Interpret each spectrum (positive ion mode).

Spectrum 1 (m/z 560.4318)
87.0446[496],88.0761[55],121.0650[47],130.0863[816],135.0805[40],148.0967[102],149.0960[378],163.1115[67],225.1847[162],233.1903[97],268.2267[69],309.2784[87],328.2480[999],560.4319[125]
Formula candidates: C34H58NO5+ (score 0.81, explains 98%). Assuming C34H58NO5+: main product ions: 328.2480 C18H34NO4+, 309.2784 C20H37O2+, 268.2267 C16H30NO2+, 233.1903 C16H25O+, 225.1847 C14H25O2+, 163.1115 C11H15O+, 149.0960 C10H13O+, 135.0805 C9H11O+, 121.0650 C8H9O+, 87.0446 C4H7O2+. tR 7.4 min.

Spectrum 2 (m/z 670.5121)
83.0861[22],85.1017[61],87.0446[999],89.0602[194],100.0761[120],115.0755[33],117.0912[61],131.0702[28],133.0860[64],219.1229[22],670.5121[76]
By mass alone: 100.0761 C5H10NO+, 89.0602 C4H9O2+, 87.0446 C4H7O2+, 85.1017 C6H13+. Commonly read as 89.0602 (polyethylene glycol unit), though other structures fit. tR 7.5 min.

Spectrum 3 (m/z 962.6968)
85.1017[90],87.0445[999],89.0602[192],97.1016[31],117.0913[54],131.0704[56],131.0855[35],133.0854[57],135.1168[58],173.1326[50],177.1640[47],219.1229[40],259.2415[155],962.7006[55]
By mass alone: 135.1168 C10H15+, 89.0602 C4H9O2+, 87.0445 C4H7O2+, 85.1017 C6H13+. Commonly read as 89.0602 (polyethylene glycol unit), though other structures fit. tR 7.8 min.

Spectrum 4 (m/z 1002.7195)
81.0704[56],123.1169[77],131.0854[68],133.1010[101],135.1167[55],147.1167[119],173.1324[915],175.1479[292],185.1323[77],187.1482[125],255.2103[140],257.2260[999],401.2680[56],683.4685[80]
Ion formula probably C65H96NO7+. (p = 0.56). tR 8.7 min.
Peak formulas, by exact mass: 81.0704: C6H9+; 123.1169: C9H15+; 131.0854: C10H11+; 133.1010: C10H13+; 135.1167: C10H15+; 147.1167: C11H15+; 173.1324: C13H17+; 175.1479: C13H19+; 185.1323: C14H17+; 187.1482: C14H19+; 255.2103: C19H27+; 257.2260: C19H29+; 401.2680: C25H37O4+; 683.4685: C45H63O5+

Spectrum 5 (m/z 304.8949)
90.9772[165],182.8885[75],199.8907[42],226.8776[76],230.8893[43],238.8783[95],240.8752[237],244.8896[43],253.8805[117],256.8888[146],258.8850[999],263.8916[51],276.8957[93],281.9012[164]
Reads as inorganic or metal-containing ion. (p = 0.80). tR 9.0 min.

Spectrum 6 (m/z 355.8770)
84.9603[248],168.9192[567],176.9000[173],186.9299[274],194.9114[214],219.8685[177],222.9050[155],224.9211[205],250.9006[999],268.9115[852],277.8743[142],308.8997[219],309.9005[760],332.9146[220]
Reads as inorganic or metal-containing ion. (p = 0.80). tR 9.0 min.

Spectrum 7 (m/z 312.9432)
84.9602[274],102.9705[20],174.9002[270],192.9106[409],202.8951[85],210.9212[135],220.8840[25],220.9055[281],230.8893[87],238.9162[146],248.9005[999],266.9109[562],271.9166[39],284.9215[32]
Reads as inorganic or metal-containing ion. (p = 0.80). tR 9.9 min.

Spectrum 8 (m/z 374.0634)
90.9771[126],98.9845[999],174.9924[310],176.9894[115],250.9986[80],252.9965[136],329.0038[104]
Formula candidates: C12H18NNaO9P+ (score 0.08, explains 89%). tR 11.5 min.

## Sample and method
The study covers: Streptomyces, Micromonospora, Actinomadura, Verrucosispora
Instrument: Q Exactive
This injection: method: Q Exactive, C18, positive mode; material: bacterial culture crude extract; time: 7 days; extract: ethyl acetate; medium: medium A1; strain: PTE-004
Data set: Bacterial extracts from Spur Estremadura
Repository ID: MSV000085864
